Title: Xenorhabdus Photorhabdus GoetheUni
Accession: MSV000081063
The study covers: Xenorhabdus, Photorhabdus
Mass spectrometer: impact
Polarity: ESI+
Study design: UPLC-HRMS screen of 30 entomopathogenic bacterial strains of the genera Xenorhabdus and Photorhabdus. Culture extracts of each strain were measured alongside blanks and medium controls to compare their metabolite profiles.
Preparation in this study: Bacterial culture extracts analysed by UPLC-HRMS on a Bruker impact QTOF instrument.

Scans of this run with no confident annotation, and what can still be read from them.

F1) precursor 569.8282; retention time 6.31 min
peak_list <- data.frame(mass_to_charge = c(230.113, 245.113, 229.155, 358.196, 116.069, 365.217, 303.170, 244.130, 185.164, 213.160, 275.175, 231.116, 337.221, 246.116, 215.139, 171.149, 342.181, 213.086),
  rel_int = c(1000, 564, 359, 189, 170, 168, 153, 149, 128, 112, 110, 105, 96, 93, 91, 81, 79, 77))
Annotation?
Fragments with one fitting formula: 171.149 C9H19N2O+, 116.069 C5H10NO2+. No confident formula. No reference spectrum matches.

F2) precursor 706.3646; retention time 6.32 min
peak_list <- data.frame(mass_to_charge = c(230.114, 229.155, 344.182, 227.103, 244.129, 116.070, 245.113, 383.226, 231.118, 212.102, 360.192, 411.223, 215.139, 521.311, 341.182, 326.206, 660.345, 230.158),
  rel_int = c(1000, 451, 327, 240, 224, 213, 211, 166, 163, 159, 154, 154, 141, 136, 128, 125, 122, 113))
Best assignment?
Fragments with one fitting formula: 116.070 C5H10NO2+. No confident formula. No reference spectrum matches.

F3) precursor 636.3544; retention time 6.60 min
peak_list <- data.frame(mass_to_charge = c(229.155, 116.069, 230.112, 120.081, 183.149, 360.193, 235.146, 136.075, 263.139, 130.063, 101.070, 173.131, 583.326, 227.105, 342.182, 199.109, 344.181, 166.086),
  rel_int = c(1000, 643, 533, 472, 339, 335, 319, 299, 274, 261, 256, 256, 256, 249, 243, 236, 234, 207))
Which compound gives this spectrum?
Fragments with one fitting formula: 116.069 C5H10NO2+, 101.070 C4H9N2O+. No confident formula. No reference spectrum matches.
